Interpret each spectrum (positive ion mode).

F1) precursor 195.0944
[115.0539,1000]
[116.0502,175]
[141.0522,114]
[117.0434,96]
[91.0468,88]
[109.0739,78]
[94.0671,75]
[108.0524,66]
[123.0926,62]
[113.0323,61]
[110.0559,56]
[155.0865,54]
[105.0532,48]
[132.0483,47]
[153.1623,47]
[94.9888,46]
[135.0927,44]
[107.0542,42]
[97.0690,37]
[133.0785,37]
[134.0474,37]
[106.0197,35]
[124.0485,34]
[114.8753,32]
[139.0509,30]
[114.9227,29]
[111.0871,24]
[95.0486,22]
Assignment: Fragments with one fitting formula: 123.0926 C7H11N2+. It comes off at 433 s.

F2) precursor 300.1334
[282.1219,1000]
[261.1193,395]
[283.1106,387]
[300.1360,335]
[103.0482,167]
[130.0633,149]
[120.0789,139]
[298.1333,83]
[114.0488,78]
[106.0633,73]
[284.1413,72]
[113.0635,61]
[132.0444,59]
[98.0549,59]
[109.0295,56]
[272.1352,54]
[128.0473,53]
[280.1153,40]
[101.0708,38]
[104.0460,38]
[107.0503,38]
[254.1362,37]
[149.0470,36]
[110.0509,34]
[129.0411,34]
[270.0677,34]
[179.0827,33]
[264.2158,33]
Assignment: Neutral losses: H2O to 282.1219. Ion C16H18N3O3+, likely [M+H]+ of C16H17N3O3; structure open. A better scan would help confirm this. Confidence 0.90. It comes off at 433 s.
Possible structures for C16H17N3O3 [M+H]+ (probability): O=C1C2CC3(O)c4ccccc4NC3N2C(=O)C2CCCN12, p=44%; not listed, p=56%

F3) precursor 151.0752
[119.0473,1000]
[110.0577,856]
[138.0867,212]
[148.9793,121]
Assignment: Neutral losses: CH4O to 119.0473. Ion C9H11O2+, likely [M+H]+ of C9H10O2; structure open. It comes off at 415 s.

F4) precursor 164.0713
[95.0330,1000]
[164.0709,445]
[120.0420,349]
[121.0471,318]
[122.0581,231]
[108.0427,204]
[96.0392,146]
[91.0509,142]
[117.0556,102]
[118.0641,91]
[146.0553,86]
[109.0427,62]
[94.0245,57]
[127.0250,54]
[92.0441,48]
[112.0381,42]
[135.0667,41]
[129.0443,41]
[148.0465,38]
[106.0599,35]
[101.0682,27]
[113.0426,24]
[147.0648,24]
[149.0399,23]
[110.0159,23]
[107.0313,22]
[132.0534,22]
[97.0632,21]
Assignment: Fragment formulas: 122.0581 C7H8NO+, 120.0420 C7H6NO+. Ion C9H10NO2+, likely [M+H]+ of C9H9NO2; structure open. Much of the strong signal is not assigned to this ion. It comes off at 417 s.

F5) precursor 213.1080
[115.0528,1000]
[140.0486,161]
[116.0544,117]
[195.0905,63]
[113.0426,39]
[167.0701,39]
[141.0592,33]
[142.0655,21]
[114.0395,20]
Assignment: Candidate ion formulas, none certain: C10H17N2OS+ (42% of fragment height). It comes off at 429 s.

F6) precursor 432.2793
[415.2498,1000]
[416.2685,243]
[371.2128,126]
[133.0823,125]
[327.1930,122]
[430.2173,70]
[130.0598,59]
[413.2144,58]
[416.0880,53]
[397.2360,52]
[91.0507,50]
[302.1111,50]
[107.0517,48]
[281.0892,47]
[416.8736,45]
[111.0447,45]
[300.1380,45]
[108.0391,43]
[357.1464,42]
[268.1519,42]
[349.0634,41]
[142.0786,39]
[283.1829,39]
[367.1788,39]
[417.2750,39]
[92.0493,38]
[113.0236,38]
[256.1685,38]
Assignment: Neutral losses: NH3 to 415.2498. Likely Nonaethylene glycol, OCCOCCOCCOCCOCCOCCOCCOCCOCCO (C18H38O10, [M+NH4]+). Likely class: Organooxygen compounds. A better scan would help confirm this. Confidence 0.77. It comes off at 430 s.
Possible structures for C18H38O10 [M+NH4]+ (probability): Nonaethylene glycol, OCCOCCOCCOCCOCCOCCOCCOCCOCCO, p=77%; not listed, p=23%

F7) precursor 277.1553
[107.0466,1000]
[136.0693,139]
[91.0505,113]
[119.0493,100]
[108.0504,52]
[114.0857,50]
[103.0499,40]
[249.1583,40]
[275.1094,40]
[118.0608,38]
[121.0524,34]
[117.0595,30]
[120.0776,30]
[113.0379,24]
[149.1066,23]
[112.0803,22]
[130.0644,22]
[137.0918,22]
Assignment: The ion is C15H21N2O3+. A better scan would help confirm this. Much of the strong signal is not assigned to this ion. It comes off at 427 s.

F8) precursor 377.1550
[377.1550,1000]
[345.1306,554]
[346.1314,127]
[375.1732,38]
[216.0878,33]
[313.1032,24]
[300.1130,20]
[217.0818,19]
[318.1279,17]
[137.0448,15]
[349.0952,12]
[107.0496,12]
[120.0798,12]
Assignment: Candidate ion formulas, none certain: C15H25N2O9+ (72% of fragment height). It comes off at 429 s.

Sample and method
Source: Bacillus velezensis
MS platform: micrOTOF-Q II
Study design: Marine bacteria isolates were grown in A1 liquid medium and extracted with ethyl acetate for molecular networking. Isolates are annotated with insecticidal and cytotoxic activity and origin.
Medium: A1 liquid medium
Extract: ethyl acetate
Insecticidal activity class: C
Material: bacterial culture extract
Method: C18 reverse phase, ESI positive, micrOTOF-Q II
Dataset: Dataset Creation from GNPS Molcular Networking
